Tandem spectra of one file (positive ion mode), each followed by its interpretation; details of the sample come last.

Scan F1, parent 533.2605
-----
* 83.0854/25 "C6H11+"
* 111.0802/23 "C7H11O+"
* 175.0966/36 "C8H15O4+"
* 213.1119/100 "C11H17O4+"
* 227.1280/13 "C12H19O4+"
* 231.1222/20 "C11H19O5+"
* 359.1706/26 "C17H27O8+"
* 369.1908/31 "C19H29O7+"
* 387.2015/33 "C19H31O8+"
* 475.2686/14
-----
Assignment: Ion formula probably C25H41O12+. (p = 0.55). tR 4.9 min.

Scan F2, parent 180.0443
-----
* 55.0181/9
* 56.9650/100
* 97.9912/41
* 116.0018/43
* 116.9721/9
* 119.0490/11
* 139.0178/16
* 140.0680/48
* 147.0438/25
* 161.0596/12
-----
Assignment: Fragments with one fitting formula: 55.0181 C3H3O+. tR 4.9 min.

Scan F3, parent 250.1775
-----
* 57.0702/13 "C4H9+"
* 59.0494/83 "C3H7O+"
* 60.0527/4
* 93.0698/3
* 95.0855/3
* 107.0490/3
* 115.1117/6 "C7H15O+"
* 117.0909/3
* 173.1539/2
* 250.1775/100 "C13H25NNaO2+ (precursor)"
-----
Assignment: Tentatively 13-aminotridec-8-enoic acid, NCCCCC=CCCCCCCC(=O)O or a related isomer (C13H25NO2, [M+Na]+). Class: Fatty Acyls. Another ion of the same compound would help confirm this. (p = 0.60). tR 4.9 min.

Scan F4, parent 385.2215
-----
* 67.0543/27 "C5H7+"
* 83.0855/34 "C6H11+"
* 95.0855/100 "C7H11+"
* 97.1011/34 "C7H13+"
* 109.1011/28 "C8H13+"
* 111.0804/18 "C7H11O+"
* 125.0960/48 "C8H13O+"
* 189.1120/35 "C9H17O4+"
* 227.1276/25 "C12H19O4+"
* 385.2220/99 "C20H33O7+ (precursor)"
-----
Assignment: Ion formula probably C20H33O7+. Another ion of the same compound would help confirm this. (p = 0.57). tR 4.9 min.

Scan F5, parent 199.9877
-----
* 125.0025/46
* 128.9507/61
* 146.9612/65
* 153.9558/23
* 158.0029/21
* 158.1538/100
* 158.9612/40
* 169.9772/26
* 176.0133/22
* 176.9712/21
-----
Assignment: Likely iron adduct ion: FeC5H8N2O3+. (p = 0.93). tR 4.9 min.

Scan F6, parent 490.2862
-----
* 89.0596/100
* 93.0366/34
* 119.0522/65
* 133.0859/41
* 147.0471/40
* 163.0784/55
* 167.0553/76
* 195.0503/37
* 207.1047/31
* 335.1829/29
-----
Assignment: Fragments with one fitting formula: 133.0859 C6H13O3+, 89.0596 C4H9O2+. tR 4.9 min.

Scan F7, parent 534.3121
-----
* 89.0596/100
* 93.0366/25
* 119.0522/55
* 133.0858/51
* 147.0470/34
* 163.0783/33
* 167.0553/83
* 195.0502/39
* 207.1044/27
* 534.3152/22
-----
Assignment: Fragments with one fitting formula: 133.0858 C6H13O3+, 89.0596 C4H9O2+. tR 4.9 min.

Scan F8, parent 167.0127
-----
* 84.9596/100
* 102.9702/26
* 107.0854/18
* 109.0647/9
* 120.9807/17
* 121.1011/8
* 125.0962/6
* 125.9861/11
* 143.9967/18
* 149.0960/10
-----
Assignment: Likely calcium adduct ion: CaC5H7N2O2+. (p = 0.54). tR 5.0 min.

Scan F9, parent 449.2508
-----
* 81.0698/5 "C6H9+"
* 89.0596/6 "C4H9O2+"
* 125.0957/5 "C8H13O+"
* 191.1043/5 "C10H16NaO2+"
* 193.1201/12 "C10H18NaO2+"
* 227.1274/6 "C12H19O4+"
* 249.1092/4 "C12H18NaO4+"
* 307.1523/5
* 415.2296/4
* 449.2502/100 "C23H38NaO7+ (precursor)"
-----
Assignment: C23H38NaO7+; most likely C23H38O7 as [M+Na]+. No structure assigned. (p = 0.75). tR 5.0 min.

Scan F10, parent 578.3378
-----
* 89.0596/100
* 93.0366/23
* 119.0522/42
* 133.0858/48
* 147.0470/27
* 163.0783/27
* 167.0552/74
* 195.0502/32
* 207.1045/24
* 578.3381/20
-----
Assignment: Fragments with one fitting formula: 133.0858 C6H13O3+, 89.0596 C4H9O2+. tR 5.0 min.

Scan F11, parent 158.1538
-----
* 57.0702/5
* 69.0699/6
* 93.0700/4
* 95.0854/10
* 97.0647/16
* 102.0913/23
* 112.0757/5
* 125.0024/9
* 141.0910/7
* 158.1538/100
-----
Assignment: C9H20NO+; most likely C9H19NO as [M+H]+. No structure assigned. tR 5.0 min.

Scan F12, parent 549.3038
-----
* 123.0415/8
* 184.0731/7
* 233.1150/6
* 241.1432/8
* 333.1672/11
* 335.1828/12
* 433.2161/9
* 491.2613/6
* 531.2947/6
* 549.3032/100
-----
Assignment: Neutral losses: H2O to 531.2947. tR 5.0 min.

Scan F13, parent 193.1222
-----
* 105.0698/34 "C8H9+ (C4H8O2 lost)"
* 123.0439/39 "C7H7O2+ (C5H10 lost)"
* 133.0647/52 "C9H9O+ (C3H8O lost)"
* 133.1010/24 "C10H13+ (C2H4O2 lost)"
* 135.0439/16 "C8H7O2+ (C4H10 lost)"
* 135.1167/17 "C10H15+ (C2H2O2 lost)"
* 147.1166/15 "C11H15+ (CH2O2 lost)"
* 161.0596/100
* 175.1479/29
* 193.1222/22 "C12H17O2+ (precursor)"
-----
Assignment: Composition C12H17O2+; not identified further. (p = 1.00). tR 5.0 min.

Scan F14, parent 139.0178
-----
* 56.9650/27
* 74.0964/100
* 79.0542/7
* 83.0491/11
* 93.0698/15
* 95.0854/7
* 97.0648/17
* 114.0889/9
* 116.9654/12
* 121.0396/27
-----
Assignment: Unknown. tR 5.0 min.

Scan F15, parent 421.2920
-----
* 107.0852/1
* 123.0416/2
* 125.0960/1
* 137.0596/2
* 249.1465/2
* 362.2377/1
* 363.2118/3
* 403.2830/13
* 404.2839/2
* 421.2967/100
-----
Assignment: Ranked ion formulas (unconfirmed): C23H42NaO5+ (74% of fragment height). If right, neutral C23H42O5, [M+Na]+. Assuming C23H42NaO5+: fragment formulas: 403.2830 C23H40NaO4+, 249.1465 C13H22NaO3+, 137.0596 C8H9O2+, 125.0960 C8H13O+, 123.0416 C5H8NaO2+, 107.0852 C8H11+. tR 5.0 min.

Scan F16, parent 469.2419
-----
* 97.1012/12 "C7H13+"
* 107.0854/6 "C8H11+"
* 125.0960/17 "C8H13O+"
* 133.1011/8 "C10H13+"
* 189.1117/14 "C9H17O4+"
* 211.0936/8 "C9H16NaO4+"
* 225.1102/10 "C10H18NaO4+"
* 227.1273/7 "C12H19O4+"
* 281.1362/9 "C13H22NaO5+"
* 469.2400/100 "C22H38NaO9+ (precursor)"
-----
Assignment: Ion formula probably C22H38NaO9+. tR 5.0 min.

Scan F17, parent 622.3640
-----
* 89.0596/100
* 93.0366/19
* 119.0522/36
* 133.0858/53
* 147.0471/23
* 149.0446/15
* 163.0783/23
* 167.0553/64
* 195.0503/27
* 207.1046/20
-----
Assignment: Fragments with one fitting formula: 133.0858 C6H13O3+, 89.0596 C4H9O2+. tR 5.0 min.

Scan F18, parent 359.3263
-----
* 120.1018/4
* 160.0967/29 "C7H14NO3+"
* 240.2320/100 "C15H30NO+"
* 241.2354/10
* 359.3268/16 "C20H43N2O3+ (precursor)"
-----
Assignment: [M]+ of C20H43N2O3; probably CCCCCCCCCCCC(=O)NCCC[N+](C)(C)CC(O)CO or a near isomer. Class: Fatty Acyls. (p = 0.73). tR 5.0 min.
Possible structures for C20H43N2O3 [M]+ (probability): CCCCCCCCCCCC(=O)NCCC[N+](C)(C)CC(O)CO: 0.73; something else: 0.27

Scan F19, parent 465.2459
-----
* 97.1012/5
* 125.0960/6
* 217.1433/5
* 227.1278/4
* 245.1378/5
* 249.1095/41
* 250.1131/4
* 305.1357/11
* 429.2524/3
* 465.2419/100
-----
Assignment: Fragments with one fitting formula: 125.0960 C8H13O+, 97.1012 C7H13+. tR 5.0 min.

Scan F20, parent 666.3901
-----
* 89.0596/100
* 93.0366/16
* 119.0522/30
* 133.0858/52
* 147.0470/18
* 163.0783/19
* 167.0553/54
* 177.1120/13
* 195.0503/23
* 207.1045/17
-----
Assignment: Fragments with one fitting formula: 133.0858 C6H13O3+, 89.0596 C4H9O2+. Ranked ion formulas (unconfirmed): C32H60NO11S+ (100% of fragment height). tR 5.1 min.

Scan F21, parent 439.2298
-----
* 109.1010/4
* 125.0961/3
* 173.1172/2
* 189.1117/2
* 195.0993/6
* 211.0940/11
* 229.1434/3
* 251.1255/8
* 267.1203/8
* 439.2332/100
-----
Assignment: Fragments with one fitting formula: 173.1172 C9H17O3+, 125.0961 C8H13O+, 109.1010 C8H13+. Ranked ion formulas (unconfirmed): C21H36NaO8+ (93% of fragment height). tR 5.1 min.

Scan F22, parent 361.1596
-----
* 57.0702/11 "C4H9+"
* 71.0855/17 "C5H11+"
* 89.0596/35
* 133.0857/13
* 151.0962/32
* 263.2214/41
* 264.2248/11
* 341.1532/40
* 359.1639/22
* 361.1591/100 "C18H30ClO3S+ (precursor)"
-----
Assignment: Ion formula probably C18H30ClO3S+. (p = 0.59). tR 5.1 min.
Possible structures for C18H29ClO3S [M+H]+ (probability): 2-chloro-4-dodecylbenzenesulfonic acid, CCCCCCCCCCCCc1ccc(S(=O)(=O)O)c(Cl)c1: 0.06; 4-dodecoxybenzenesulfonyl chloride, CCCCCCCCCCCCOc1ccc(S(=O)(=O)Cl)cc1: 0.05; something else: 0.89

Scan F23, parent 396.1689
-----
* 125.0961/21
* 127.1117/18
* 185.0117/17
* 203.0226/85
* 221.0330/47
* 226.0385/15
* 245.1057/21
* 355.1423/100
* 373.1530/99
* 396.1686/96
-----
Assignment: Fragments with one fitting formula: 127.1117 C8H15O+, 125.0961 C8H13O+. tR 5.1 min.

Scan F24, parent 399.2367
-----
* 55.0545/18 "C4H7+"
* 67.0543/61 "C5H7+"
* 83.0854/28 "C6H11+"
* 97.1011/56 "C7H13+"
* 109.1011/100 "C8H13+"
* 125.0960/76 "C8H13O+"
* 173.1171/27 "C9H17O3+"
* 189.1120/63 "C9H17O4+"
* 227.1274/38 "C12H19O4+"
* 399.2381/100 "C21H35O7+ (precursor)"
-----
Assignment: C21H35O7+; most likely C21H34O7 as [M+H]+. No structure assigned. (p = 0.72). tR 5.1 min.

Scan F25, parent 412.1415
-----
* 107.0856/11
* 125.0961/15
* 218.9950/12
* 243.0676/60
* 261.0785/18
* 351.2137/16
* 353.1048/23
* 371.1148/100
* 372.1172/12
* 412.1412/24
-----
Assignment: Ranked ion formulas (unconfirmed): C19H26NO7S+ (87% of fragment height). Assuming C19H26NO7S+: fragments: 371.1148 C17H23O7S+, 353.1048 C17H21O6S+, 261.0785 C11H17O5S+, 243.0676 C11H15O4S+, 218.9950 C7H7O6S+, 125.0961 C8H13O+, 107.0856 C8H11+. tR 5.1 min.

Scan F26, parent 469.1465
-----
* 83.0853/1 "C6H11+"
* 97.1009/1 "C7H13+"
* 125.0960/1 "C8H13O+"
* 129.0520/2 "C4H10NaO3+"
* 133.1010/1 "C10H13+"
* 189.1122/1 "C9H17O4+"
* 233.0781/3 "C11H14NaO4+"
* 277.0679/1 "C12H14NaO6+"
* 381.0946/1 "C19H18NaO7+ (C4H8O2 lost)"
* 469.1463/100 "C23H26NaO9+ (precursor)"
-----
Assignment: C23H26NaO9+; most likely C23H26O9 as [M+Na]+. No structure assigned. (p = 0.78). tR 5.1 min.

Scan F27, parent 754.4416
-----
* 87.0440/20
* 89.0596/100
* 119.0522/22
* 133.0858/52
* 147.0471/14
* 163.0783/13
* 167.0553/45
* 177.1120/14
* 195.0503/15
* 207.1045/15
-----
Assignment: Fragments with one fitting formula: 133.0858 C6H13O3+, 89.0596 C4H9O2+, 87.0440 C4H7O2+. tR 5.1 min.

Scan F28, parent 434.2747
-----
* 97.1011/19 "C7H13+"
* 109.1011/39 "C8H13+"
* 125.0959/41 "C8H13O+"
* 173.1170/25 "C9H17O3+"
* 189.1120/42 "C9H17O4+"
* 227.1275/100 "C12H19O4+"
* 229.1432/72 "C12H21O4+"
* 245.1380/74 "C12H21O5+"
* 393.0859/22
* 399.2370/78 "C21H35O7+ (H2O + NH3 lost)"
-----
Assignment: C21H40NO8+; most likely C21H36O8 as [M+NH4]+. No structure assigned. (p = 0.97). tR 5.1 min.

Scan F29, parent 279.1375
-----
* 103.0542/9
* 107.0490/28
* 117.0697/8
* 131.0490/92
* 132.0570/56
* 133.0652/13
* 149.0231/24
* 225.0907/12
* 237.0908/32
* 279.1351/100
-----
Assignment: Neutral losses: C3H6 to 237.0908. Ranked ion formulas (unconfirmed): C19H19O2+ (93% of fragment height). Assuming C19H19O2+: fragment formulas: 237.0908 C16H13O2+, 225.0907 C15H13O2+, 133.0652 C9H9O+, 131.0490 C9H7O+, 117.0697 C9H9+, 107.0490 C7H7O+, 103.0542 C8H7+. tR 5.1 min.

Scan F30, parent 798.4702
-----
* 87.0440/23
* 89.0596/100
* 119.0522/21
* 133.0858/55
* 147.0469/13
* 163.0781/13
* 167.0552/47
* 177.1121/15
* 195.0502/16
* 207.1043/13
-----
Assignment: Fragments with one fitting formula: 133.0858 C6H13O3+, 89.0596 C4H9O2+, 87.0440 C4H7O2+. tR 5.1 min.

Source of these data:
Source given for the study: built environment
Instrument: Q Exactive
This injection: surface location: building_door_handle; material: metal surface swab; extract: 50% ethanol; setting: research building; method: C18 positive ESI Q Exactive Plus
Data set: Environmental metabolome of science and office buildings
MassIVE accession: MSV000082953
